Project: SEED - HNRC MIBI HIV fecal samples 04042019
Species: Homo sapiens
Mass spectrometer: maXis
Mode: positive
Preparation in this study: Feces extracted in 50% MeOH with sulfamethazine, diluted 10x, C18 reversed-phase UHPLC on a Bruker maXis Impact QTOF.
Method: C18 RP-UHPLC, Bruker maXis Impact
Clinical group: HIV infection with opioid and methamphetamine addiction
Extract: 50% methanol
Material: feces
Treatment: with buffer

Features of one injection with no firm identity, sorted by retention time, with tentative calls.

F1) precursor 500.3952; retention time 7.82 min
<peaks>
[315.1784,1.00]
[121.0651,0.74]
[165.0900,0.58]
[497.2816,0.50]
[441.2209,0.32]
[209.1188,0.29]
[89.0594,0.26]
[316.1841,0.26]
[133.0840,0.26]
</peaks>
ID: Best ion formula, uncertain: C28H54NO6+.

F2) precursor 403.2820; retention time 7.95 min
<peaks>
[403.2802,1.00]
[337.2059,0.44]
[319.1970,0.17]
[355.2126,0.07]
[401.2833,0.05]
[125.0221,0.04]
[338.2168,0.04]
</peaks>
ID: Best ion formula, uncertain: C23H40NaO4+. A better scan would help confirm this.

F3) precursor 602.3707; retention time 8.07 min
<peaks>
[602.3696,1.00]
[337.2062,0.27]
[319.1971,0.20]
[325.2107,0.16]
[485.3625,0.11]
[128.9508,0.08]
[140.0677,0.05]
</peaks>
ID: Best ion formula, uncertain: C27H56NO13+. A better scan would help confirm this.

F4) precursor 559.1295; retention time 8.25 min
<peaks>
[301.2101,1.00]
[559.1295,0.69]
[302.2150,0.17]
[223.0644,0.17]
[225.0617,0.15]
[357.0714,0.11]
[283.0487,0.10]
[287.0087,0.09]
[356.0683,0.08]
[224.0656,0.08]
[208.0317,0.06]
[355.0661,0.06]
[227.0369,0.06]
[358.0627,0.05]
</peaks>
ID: Likely siloxane background ion. A better scan would help confirm this.

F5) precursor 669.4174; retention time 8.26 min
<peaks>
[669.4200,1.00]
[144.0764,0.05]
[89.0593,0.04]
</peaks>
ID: Best ion formula, uncertain: C34H62NaO11+. Another ion of the same compound would help confirm this.

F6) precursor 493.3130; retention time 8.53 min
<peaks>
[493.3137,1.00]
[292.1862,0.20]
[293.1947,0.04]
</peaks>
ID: Tentatively CC(C)(C)CC(C)(C)c1ccc(OCCOCCOCCOCCOCCOCCO)cc1 (C26H46O7, [M+Na]+). Another ion of the same compound would help confirm this.

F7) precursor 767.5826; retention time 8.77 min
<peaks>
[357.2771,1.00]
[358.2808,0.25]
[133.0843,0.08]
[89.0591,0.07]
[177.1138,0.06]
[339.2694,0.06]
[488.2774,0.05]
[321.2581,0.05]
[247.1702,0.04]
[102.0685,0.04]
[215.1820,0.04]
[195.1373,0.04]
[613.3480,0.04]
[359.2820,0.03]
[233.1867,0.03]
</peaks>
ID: Tentatively CC(CCC(=O)OC1CCC2(C)C(CCC3C2CC(O)C2(C)C(C(C)CCC(=O)O)CCC32)C1)C1CCC2C3CCC4CC(O)CCC4(C)C3CC(O)C12C or a related isomer (C48H78O7, [M+H]+). Class: Steroids and steroid derivatives. A better scan would help confirm this.
Possible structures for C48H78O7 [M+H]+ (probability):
- CC(CCC(=O)OC1CCC2(C)C(C1)CC(O)C1C2CCC2(C)C(C(C)CCC(=O)O)CCC12)C1CCC2C3C(O)CC4CC(O)CCC4(C)C3CCC12C 11%
- CC(CCC(=O)OC1CCC2(C)C(CCC3C2CC(O)C2(C)C(C(C)CCC(=O)O)CCC32)C1)C1CCC2C3CCC4CC(O)CCC4(C)C3CC(O)C12C 8%
- CC(CCC(=O)O)C1CCC2C3C(O)CC4CC(OC(=O)CCC(C)C5CCC6C7CCC8CC(O)CCC8(C)C7CC(O)C56C)CCC4(C)C3CCC12C 3%
- CC(CCC(=O)OC1CCC2(C)C(C1)CC(O)C1C2CCC2(C)C(C(C)CCC(=O)O)CCC12)C1CCC2C3CC(O)C4CC(O)CCC4(C)C3CCC12C 3%
- CC(CCC(=O)OC1CC2CC(O)CCC2(C)C2CCC3(C)C(C(C)CCC(=O)O)CCC3C12)C1CCC2C3C(O)CC4CC(O)CCC4(C)C3CCC12C 3%
- something else 72%

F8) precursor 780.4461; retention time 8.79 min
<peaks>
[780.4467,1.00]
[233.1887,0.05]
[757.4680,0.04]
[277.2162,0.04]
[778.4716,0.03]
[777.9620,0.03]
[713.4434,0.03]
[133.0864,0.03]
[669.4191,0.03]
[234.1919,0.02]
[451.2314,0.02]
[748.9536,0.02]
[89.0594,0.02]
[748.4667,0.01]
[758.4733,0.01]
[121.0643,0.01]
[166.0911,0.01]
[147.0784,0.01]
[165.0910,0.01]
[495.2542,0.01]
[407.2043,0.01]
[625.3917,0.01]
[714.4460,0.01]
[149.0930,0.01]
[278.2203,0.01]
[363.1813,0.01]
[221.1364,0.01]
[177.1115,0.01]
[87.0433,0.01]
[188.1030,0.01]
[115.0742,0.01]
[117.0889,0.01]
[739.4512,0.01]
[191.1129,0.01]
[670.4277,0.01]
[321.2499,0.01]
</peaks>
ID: Low-mass fragments fit 165.0910 C10H13O2+, 89.0594 C4H9O2+, 87.0433 C4H7O2+. Commonly read as 89.0594 (polyethylene glycol unit), though other structures fit. No formula scored well. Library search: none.

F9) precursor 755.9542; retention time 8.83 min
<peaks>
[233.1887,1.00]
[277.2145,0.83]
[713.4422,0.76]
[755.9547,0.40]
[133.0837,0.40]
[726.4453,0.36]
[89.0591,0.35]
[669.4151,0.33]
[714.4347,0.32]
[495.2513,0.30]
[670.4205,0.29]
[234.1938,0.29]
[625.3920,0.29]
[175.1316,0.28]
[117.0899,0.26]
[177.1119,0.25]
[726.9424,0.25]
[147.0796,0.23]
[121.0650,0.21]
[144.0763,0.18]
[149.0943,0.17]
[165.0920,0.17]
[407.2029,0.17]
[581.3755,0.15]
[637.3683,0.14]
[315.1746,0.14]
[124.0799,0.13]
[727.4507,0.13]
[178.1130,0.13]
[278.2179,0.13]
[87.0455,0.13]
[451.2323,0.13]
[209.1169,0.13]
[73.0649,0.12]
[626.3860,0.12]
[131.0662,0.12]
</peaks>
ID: Low-mass fragments fit 144.0763 C5H10N3O2+, 121.0650 C8H9O+, 89.0591 C4H9O2+, 73.0649 C4H9O+. Commonly read as 89.0591 (polyethylene glycol unit), though other structures fit. No formula scored well. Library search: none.

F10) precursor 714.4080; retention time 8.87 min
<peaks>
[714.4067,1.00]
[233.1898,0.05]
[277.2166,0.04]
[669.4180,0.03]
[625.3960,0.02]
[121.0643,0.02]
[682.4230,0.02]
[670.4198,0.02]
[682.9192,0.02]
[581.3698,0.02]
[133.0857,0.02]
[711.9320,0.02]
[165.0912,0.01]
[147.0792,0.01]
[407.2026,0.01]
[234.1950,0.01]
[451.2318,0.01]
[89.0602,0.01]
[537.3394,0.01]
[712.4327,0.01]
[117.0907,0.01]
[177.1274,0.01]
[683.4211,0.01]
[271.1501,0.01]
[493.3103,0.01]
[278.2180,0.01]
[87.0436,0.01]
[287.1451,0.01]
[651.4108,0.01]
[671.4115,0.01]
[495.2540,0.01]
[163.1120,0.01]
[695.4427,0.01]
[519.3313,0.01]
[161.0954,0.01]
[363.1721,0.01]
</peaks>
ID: Low-mass fragments fit 165.0912 C10H13O2+, 133.0857 C6H13O3+, 117.0907 C6H13O2+, 89.0602 C4H9O2+, 87.0436 C4H7O2+. Commonly read as 133.0857 (polyethylene glycol unit), 89.0602 (polyethylene glycol unit), though other structures fit. No formula scored well. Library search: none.

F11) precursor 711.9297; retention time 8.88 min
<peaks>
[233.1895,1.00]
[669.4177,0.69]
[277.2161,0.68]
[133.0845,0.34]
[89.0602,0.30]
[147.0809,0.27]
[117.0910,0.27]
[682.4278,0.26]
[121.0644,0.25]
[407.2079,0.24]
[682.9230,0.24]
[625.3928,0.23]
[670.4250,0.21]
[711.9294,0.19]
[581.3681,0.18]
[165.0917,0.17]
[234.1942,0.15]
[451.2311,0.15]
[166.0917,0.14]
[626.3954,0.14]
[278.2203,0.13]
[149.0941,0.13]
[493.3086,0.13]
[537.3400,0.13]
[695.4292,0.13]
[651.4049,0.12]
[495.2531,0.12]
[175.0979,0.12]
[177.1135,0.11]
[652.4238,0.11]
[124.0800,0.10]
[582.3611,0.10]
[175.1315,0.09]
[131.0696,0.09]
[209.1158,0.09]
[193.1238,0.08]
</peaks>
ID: Low-mass fragments fit 121.0644 C8H9O+, 117.0910 C6H13O2+, 89.0602 C4H9O2+. Commonly read as 89.0602 (polyethylene glycol unit), though other structures fit. No formula scored well. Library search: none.

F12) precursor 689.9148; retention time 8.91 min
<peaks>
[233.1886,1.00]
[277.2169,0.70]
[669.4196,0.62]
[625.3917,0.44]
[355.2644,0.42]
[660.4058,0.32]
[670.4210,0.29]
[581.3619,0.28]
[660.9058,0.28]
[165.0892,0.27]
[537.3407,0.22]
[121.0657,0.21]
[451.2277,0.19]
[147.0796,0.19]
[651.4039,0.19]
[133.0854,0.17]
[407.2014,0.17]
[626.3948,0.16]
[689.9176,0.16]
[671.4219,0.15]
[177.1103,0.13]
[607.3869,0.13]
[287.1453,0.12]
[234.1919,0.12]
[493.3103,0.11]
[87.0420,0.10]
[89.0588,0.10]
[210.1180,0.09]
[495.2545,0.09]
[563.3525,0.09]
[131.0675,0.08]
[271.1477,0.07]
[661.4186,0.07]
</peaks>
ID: Low-mass fragments fit 133.0854 C6H13O3+, 89.0588 C4H9O2+. Commonly read as 133.0854 (polyethylene glycol unit), though other structures fit. No formula scored well. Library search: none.

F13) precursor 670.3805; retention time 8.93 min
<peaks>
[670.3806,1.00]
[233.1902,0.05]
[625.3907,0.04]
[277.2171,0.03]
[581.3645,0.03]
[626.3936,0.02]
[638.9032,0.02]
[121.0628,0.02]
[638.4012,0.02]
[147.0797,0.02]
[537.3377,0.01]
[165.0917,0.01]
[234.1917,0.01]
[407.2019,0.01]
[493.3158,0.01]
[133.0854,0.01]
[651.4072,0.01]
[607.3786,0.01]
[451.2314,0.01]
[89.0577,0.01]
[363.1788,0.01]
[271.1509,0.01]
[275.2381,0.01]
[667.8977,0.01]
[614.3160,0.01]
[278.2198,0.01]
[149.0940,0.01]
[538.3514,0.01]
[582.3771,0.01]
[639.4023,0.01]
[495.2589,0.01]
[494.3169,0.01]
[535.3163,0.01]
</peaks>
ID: Precursor loses C4H8 to 614.3160. Low-mass fragments fit 133.0854 C6H13O3+. Commonly read as 133.0854 (polyethylene glycol unit), though other structures fit. No formula scored well. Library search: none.

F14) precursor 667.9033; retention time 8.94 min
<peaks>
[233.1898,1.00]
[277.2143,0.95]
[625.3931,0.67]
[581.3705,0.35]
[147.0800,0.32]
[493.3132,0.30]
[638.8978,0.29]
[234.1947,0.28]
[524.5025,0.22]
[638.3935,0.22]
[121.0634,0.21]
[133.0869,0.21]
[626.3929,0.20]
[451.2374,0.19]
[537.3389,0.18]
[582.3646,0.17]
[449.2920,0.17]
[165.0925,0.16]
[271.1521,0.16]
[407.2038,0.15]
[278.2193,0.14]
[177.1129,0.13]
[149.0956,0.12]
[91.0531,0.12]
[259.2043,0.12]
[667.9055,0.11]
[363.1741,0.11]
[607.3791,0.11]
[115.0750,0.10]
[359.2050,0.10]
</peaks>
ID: Low-mass fragments fit 149.0956 C10H13O+, 115.0750 C6H11O2+. No formula scored well. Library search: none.

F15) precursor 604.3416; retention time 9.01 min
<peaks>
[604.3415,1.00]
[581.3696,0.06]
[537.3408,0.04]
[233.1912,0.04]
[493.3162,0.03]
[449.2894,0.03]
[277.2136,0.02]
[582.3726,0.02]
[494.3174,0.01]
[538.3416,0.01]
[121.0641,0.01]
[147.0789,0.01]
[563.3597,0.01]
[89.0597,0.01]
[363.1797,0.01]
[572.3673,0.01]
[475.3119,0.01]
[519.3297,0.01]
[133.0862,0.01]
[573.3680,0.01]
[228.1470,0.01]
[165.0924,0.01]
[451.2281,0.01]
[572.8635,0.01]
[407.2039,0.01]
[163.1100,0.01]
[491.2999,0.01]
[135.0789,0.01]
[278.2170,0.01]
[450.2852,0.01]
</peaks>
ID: Low-mass fragments fit 133.0862 C6H13O3+, 89.0597 C4H9O2+. Commonly read as 89.0597 (polyethylene glycol unit), though other structures fit. No formula scored well. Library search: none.

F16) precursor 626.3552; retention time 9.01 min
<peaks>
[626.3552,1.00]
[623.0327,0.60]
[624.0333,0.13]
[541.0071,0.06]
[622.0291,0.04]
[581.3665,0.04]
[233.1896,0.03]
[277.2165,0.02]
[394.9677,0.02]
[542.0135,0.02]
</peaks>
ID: Best ion formula, uncertain: C32H52NO11+. A better scan would help confirm this.
